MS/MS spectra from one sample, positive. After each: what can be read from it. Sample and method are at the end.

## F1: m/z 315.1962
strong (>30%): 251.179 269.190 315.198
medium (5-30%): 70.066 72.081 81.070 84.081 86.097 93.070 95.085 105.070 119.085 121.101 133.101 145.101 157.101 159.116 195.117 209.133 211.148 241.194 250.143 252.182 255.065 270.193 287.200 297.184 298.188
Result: Neutral losses: CO to 287.200, CH2O2 to 269.190, CH2O2 + H2O to 251.179. Small ions: 159.116 C12H15+, 157.101 C12H13+, 145.101 C11H13+, 133.101 C10H13+, 119.085 C9H11+, 105.070 C8H9+, 95.085 C7H11+, 93.070 C7H9+, 86.097 C5H12N+, 84.081 C5H10N+, 81.070 C6H9+, 72.081 C4H10N+, 70.066 C4H8N+. Retention time: 159 s.

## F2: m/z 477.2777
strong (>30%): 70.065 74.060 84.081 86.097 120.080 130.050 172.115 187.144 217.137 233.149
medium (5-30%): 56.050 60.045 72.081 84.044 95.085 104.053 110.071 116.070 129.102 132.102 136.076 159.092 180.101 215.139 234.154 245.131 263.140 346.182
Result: Small ions: 159.092 C10H11N2+, 130.050 C5H8NO3+, 120.080 C8H10N+, 116.070 C5H10NO2+, 95.085 C7H11+, 86.097 C5H12N+, 84.081 C5H10N+, 84.044 C4H6NO+, 74.060 C3H8NO+, 72.081 C4H10N+, 70.065 C4H8N+, 60.045 C2H6NO+, 56.050 C3H6N+. Ranked ion formulas (unconfirmed): C26H41N2O4S+ (score 0.27, explains 100%). Retention time: 159 s.

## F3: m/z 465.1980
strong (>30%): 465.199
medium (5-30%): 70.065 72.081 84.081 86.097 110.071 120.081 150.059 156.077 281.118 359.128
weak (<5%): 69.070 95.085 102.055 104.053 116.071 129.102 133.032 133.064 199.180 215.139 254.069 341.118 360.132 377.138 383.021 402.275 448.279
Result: Ion formula probably C24H30N2NaO6+. This ion alone may not settle the call. Retention time: 159 s.
Fragment ions: 69.070 = C5H9+ | 70.065 = C4H8N+ | 72.081 = C4H10N+ | 84.081 = C5H10N+ | 86.097 = C5H12N+ | 95.085 = C7H11+ | 102.055 = C4H8NO2+ | 116.071 = C5H10NO2+ | 120.081 = C8H10N+ | 129.102 = C6H13N2O+ | 133.064 = C9H9O+ | 199.180 = C11H23N2O+ | 281.118 = C18H17O3+ loss of C6H13N2NaO3 | 341.118 = C23H17O3+ loss of CH13N2NaO3 | 359.128 = C23H19O4+ loss of CH11N2NaO2 | 465.199 = C24H30N2NaO6+ (precursor)

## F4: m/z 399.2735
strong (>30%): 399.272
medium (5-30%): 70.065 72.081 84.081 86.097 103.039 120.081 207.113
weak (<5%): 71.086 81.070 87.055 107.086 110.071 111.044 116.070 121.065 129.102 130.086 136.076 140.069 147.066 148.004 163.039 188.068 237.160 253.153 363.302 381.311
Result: Small ions: 120.081 C8H10N+, 116.070 C5H10NO2+, 107.086 C8H11+, 103.039 C4H7O3+, 87.055 C3H7N2O+, 86.097 C5H12N+, 84.081 C5H10N+, 81.070 C6H9+, 72.081 C4H10N+, 71.086 C5H11+, 70.065 C4H8N+. Ranked ion formulas (unconfirmed): C18H35N6O4+ (score 0.39, explains 92%). Retention time: 157 s.

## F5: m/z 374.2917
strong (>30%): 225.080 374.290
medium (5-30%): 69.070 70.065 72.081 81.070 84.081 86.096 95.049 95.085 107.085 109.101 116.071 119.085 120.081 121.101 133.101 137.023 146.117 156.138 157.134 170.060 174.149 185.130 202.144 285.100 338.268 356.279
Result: Ion formula probably C20H40NO5+. Retention time: 161 s.
Fragment ions: 69.070 = C5H9+ | 70.065 = C4H8N+ | 72.081 = C4H10N+ | 81.070 = C6H9+ | 84.081 = C5H10N+ | 86.096 = C5H12N+ | 95.049 = C6H7O+ | 95.085 = C7H11+ | 107.085 = C8H11+ | 109.101 = C8H13+ | 116.071 = C5H10NO2+ | 119.085 = C9H11+ | 120.081 = C8H10N+ | 133.101 = C10H13+ | 137.023 = C7H5O3+ | 146.117 = C7H16NO2+ | 156.138 = C9H18NO+ | 174.149 = C9H20NO2+ | 202.144 = C10H20NO3+ loss of C10H20O2 | 338.268 = C20H36NO3+ loss of 2 H2O | 356.279 = C20H38NO4+ loss of H2O | 374.290 = C20H40NO5+ (precursor)

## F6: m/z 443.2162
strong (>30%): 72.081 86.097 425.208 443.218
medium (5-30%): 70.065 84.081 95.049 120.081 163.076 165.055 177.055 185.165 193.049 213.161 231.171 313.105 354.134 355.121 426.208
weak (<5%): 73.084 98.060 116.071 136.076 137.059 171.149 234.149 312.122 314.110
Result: Ion formula probably C24H31N2O6+. Retention time: 158 s.
Fragment ions: 70.065 = C4H8N+ | 72.081 = C4H10N+ | 84.081 = C5H10N+ | 86.097 = C5H12N+ | 95.049 = C6H7O+ | 98.060 = C5H8NO+ | 116.071 = C5H10NO2+ | 120.081 = C8H10N+ | 136.076 = C8H10NO+ | 137.059 = C8H9O2+ | 163.076 = C10H11O2+ | 165.055 = C9H9O3+ | 177.055 = C10H9O3+ | 185.165 = C10H21N2O+ | 193.049 = C10H9O4+ | 213.161 = C11H21N2O2+ | 231.171 = C11H23N2O3+ | 234.149 = C14H20NO2+ | 312.122 = C18H18NO4+ loss of C6H13NO2 | 313.105 = C18H17O5+ loss of C6H14N2O | 354.134 = C20H20NO5+ loss of C4H11NO | 425.208 = C24H29N2O5+ loss of H2O | 443.218 = C24H31N2O6+ (precursor)

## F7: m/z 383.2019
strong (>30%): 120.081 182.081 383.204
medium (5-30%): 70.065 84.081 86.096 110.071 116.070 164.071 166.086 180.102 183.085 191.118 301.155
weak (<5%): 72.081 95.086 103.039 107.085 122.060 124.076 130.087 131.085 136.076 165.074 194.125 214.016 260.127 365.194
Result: Ranked ion formulas (unconfirmed): C15H31N2O9+ (score 0.60, explains 87%). If right, neutral C15H30N2O9, [M+H]+. Assuming C15H31N2O9+: main product ions: 365.194 C15H29N2O8+, 191.118 C11H15N2O+, 182.081 C9H12NO3+, 180.102 C10H14NO2+, 166.086 C9H12NO2+, 164.071 C9H10NO2+, 124.076 C7H10NO+, 120.081 C8H10N+, 116.070 C5H10NO2+, 86.096 C5H12N+, 84.081 C5H10N+, 72.081 C4H10N+, 70.065 C4H8N+. Retention time: 156 s.

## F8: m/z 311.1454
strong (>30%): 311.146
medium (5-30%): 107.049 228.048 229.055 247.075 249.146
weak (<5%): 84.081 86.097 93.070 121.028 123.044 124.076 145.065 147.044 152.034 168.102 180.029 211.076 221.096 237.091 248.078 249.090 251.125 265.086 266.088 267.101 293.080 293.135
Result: Neutral losses: H2O to 293.135, C2H4O2 to 251.125. Small ions: 93.070 C7H9+, 86.097 C5H12N+, 84.081 C5H10N+. Retention time: 160 s.

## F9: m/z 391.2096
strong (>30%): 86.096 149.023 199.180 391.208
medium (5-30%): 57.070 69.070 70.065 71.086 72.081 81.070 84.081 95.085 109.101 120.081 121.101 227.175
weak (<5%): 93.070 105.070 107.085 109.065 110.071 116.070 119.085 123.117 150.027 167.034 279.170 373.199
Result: Small ions: 120.081 C8H10N+, 109.101 C8H13+, 95.085 C7H11+, 86.096 C5H12N+, 84.081 C5H10N+, 81.070 C6H9+, 72.081 C4H10N+, 71.086 C5H11+, 70.065 C4H8N+, 69.070 C5H9+, 57.070 C4H9+. Retention time: 160 s.

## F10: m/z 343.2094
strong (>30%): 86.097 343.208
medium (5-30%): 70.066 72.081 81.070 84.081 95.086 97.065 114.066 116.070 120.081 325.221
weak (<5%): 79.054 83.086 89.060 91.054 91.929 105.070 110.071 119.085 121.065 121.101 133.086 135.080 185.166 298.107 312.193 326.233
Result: Small ions: 120.081 C8H10N+, 119.085 C9H11+, 116.070 C5H10NO2+, 105.070 C8H9+, 95.086 C7H11+, 91.054 C7H7+, 89.060 C4H9O2+, 86.097 C5H12N+, 84.081 C5H10N+, 83.086 C6H11+, 81.070 C6H9+, 79.054 C6H7+, 72.081 C4H10N+, 70.066 C4H8N+. Retention time: 154 s.

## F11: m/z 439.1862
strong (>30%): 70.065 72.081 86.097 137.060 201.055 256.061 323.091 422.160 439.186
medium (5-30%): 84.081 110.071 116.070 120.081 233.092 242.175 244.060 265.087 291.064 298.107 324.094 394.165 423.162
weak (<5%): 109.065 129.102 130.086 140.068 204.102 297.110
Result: Likely formula C24H26N2O6 ([M+H]+, ion C24H27N2O6+). A better scan would help confirm this. Retention time: 156 s.
Fragment ions: 70.065 = C4H8N+ | 72.081 = C4H10N+ | 84.081 = C5H10N+ | 86.097 = C5H12N+ | 109.065 = C7H9O+ | 116.070 = C5H10NO2+ | 120.081 = C8H10N+ | 129.102 = C6H13N2O+ | 130.086 = C6H12NO2+ | 137.060 = C8H9O2+ | 201.055 = C12H9O3+ | 204.102 = C12H14NO2+ | 233.092 = C12H13N2O3+ | 244.060 = C13H10NO4+ loss of C11H17NO2 | 256.061 = C14H10NO4+ loss of C10H17NO2 | 265.087 = C17H13O3+ loss of C7H14N2O3 | 291.064 = C18H11O4+ loss of C6H16N2O2 | 297.110 = C18H17O4+ loss of C6H10N2O2 | 298.107 = C17H16NO4+ loss of C7H11NO2 | 323.091 = C19H15O5+ loss of C5H12N2O | 394.165 = C23H24NO5+ loss of CH3NO | 422.160 = C24H24NO6+ loss of NH3 | 439.186 = C24H27N2O6+ (precursor)

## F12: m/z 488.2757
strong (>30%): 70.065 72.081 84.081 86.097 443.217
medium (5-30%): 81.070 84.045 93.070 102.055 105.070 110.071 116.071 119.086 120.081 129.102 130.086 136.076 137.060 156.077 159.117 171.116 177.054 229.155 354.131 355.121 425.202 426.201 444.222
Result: Neutral losses: C2H7N to 443.217. Small ions: 159.117 C12H15+, 120.081 C8H10N+, 119.086 C9H11+, 116.071 C5H10NO2+, 105.070 C8H9+, 102.055 C4H8NO2+, 93.070 C7H9+, 86.097 C5H12N+, 84.081 C5H10N+, 84.045 C4H6NO+, 81.070 C6H9+, 72.081 C4H10N+, 70.065 C4H8N+. Ranked ion formulas (unconfirmed): C26H38N3O6+ (score 0.13, explains 87%). Retention time: 160 s.

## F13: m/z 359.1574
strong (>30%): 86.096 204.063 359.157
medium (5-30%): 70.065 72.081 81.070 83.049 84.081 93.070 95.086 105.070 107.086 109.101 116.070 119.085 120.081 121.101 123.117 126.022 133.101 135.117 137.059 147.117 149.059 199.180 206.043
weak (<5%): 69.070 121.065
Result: Likely formula C17H24N2O5 ([M+Na]+, ion C17H24N2NaO5+). A better scan would help confirm this. Retention time: 158 s.
Fragment ions: 69.070 = C5H9+ | 70.065 = C4H8N+ | 72.081 = C4H10N+ | 81.070 = C6H9+ | 83.049 = C5H7O+ | 84.081 = C5H10N+ | 86.096 = C5H12N+ | 93.070 = C7H9+ | 95.086 = C7H11+ | 105.070 = C8H9+ | 107.086 = C8H11+ | 109.101 = C8H13+ | 116.070 = C5H10NO2+ | 119.085 = C9H11+ | 120.081 = C8H10N+ | 121.065 = C8H9O+ | 123.117 = C9H15+ | 133.101 = C10H13+ | 135.117 = C10H15+ | 137.059 = C8H9O2+ | 147.117 = C11H15+ | 149.059 = C9H9O2+ | 204.063 = C9H11NNaO3+ loss of C8H13NO2 | 206.043 = C8H9NNaO4+ loss of C9H15NO | 359.157 = C17H24N2NaO5+ (precursor)

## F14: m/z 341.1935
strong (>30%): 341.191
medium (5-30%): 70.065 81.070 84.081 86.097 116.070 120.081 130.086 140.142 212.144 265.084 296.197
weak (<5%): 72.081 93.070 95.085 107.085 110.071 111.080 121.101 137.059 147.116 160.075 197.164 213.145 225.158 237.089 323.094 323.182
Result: Neutral losses: H2O to 323.182. Small ions: 147.116 C11H15+, 140.142 C9H18N+, 120.081 C8H10N+, 116.070 C5H10NO2+, 110.071 C5H8N3+, 107.085 C8H11+, 95.085 C7H11+, 93.070 C7H9+, 86.097 C5H12N+, 84.081 C5H10N+, 81.070 C6H9+, 72.081 C4H10N+, 70.065 C4H8N+. Retention time: 154 s.

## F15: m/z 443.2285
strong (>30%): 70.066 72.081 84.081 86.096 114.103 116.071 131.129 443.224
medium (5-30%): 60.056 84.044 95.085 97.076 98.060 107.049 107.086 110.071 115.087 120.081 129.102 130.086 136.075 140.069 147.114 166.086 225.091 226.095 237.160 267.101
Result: Ranked ion formulas (unconfirmed): C23H31N4O5+ (score 0.53, explains 100%). If right, neutral C23H30N4O5, [M+H]+. Assuming C23H31N4O5+: fragment formulas: 267.101 C17H15O3+, 237.160 C13H21N2O2+, 225.091 C15H13O2+, 166.086 C9H12NO2+, 147.114 C6H15N2O2+, 136.075 C8H10NO+, 131.129 C5H15N4+, 130.086 C6H12NO2+, 129.102 C6H13N2O+, 120.081 C8H10N+, 116.071 C5H10NO2+, 115.087 C5H11N2O+, 114.103 C5H12N3+, 110.071 C5H8N3+, 107.086 C8H11+, 107.049 C7H7O+, 98.060 C5H8NO+, 97.076 C5H9N2+, 95.085 C7H11+, 86.096 C5H12N+, 84.081 C5H10N+, 84.044 C4H6NO+, 72.081 C4H10N+, 70.066 C4H8N+. Retention time: 154 s.

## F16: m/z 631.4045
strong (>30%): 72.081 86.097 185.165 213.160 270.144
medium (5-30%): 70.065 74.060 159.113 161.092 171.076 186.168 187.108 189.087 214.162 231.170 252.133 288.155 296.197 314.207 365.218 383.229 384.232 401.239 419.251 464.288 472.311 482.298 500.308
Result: [M+H]+ of C29H54N6O9; a weak lead is CC(C)CC(N)C(=O)NC(C(=O)NC(C(=O)NC(C(=O)NC(CO)C(=O)NC(CC(C)C)C(=O)O)C(C)C)C(C)O)C(C)C or something close to it. Retention time: 157 s.
Fragment ions: 70.065 = C4H8N+ | 72.081 = C4H10N+ | 74.060 = C3H8NO+ | 86.097 = C5H12N+ | 159.113 = C7H15N2O2+ | 161.092 = C6H13N2O3+ | 171.076 = C7H11N2O3+ | 185.165 = C10H21N2O+ | 187.108 = C8H15N2O3+ | 213.160 = C11H21N2O2+ | 231.170 = C11H23N2O3+ | 252.133 = C12H18N3O3+ | 270.144 = C12H20N3O4+ | 288.155 = C12H22N3O5+ | 296.197 = C15H26N3O3+ | 314.207 = C15H28N3O4+ | 401.239 = C18H33N4O6+ | 419.251 = C18H35N4O7+ | 472.311 = C22H42N5O6+ loss of C7H13NO3 | 482.298 = C23H40N5O6+ loss of C6H15NO3 | 500.308 = C23H42N5O7+ loss of C6H13NO2

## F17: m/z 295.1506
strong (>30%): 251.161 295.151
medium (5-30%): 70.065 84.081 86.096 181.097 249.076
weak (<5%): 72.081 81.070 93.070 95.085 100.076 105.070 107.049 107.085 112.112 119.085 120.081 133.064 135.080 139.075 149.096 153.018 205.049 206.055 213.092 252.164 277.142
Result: Neutral losses: CO2 to 251.161. Small ions: 119.085 C9H11+, 107.085 C8H11+, 105.070 C8H9+, 95.085 C7H11+, 93.070 C7H9+, 86.096 C5H12N+, 84.081 C5H10N+, 81.070 C6H9+, 72.081 C4H10N+, 70.065 C4H8N+. Retention time: 157 s.

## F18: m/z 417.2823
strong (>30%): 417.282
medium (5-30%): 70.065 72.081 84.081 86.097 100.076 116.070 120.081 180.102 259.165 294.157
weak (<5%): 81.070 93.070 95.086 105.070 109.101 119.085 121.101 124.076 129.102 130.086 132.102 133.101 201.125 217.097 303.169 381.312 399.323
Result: Small ions: 133.101 C10H13+, 120.081 C8H10N+, 119.085 C9H11+, 116.070 C5H10NO2+, 109.101 C8H13+, 105.070 C8H9+, 95.086 C7H11+, 93.070 C7H9+, 86.097 C5H12N+, 84.081 C5H10N+, 81.070 C6H9+, 72.081 C4H10N+, 70.065 C4H8N+. Retention time: 160 s.

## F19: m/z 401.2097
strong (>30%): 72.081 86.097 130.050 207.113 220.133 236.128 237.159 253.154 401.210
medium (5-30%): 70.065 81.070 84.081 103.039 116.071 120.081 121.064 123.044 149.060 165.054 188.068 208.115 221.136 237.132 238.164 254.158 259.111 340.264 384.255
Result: Likely formula C22H28N2O5 ([M+H]+, ion C22H29N2O5+). Retention time: 156 s.
Ranked candidates for C22H28N2O5 [M+H]+: O=C(CCc1ccc(O)cc1)NCCCCNC(=O)CCc1ccc(O)c(O)c1 (in silico) 22% | none of these 78%
Fragment ions: 70.065 = C4H8N+ | 72.081 = C4H10N+ | 81.070 = C6H9+ | 84.081 = C5H10N+ | 86.097 = C5H12N+ | 103.039 = C4H7O3+ | 116.071 = C5H10NO2+ | 120.081 = C8H10N+ | 121.064 = C8H9O+ | 123.044 = C7H7O2+ | 130.050 = C5H8NO3+ | 149.060 = C9H9O2+ | 165.054 = C9H9O3+ | 207.113 = C11H15N2O2+ loss of C11H14O3 | 220.133 = C13H18NO2+ loss of C9H11NO3 | 236.128 = C13H18NO3+ loss of C9H11NO2 | 237.159 = C13H21N2O2+ loss of C9H8O3 | 253.154 = C13H21N2O3+ loss of C9H8O2 | 259.111 = C19H15O+ loss of C3H14N2O4 | 401.210 = C22H29N2O5+ (precursor)

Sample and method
Organism: Mus musculus
Acquired on: Q Exactive
Study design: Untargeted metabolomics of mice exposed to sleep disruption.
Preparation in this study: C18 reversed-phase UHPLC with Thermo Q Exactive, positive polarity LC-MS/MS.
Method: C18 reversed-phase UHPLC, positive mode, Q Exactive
Treatment: sleep disruption (group not specified)
Strain: C57BL/6N
Study: ONR MouseStudy
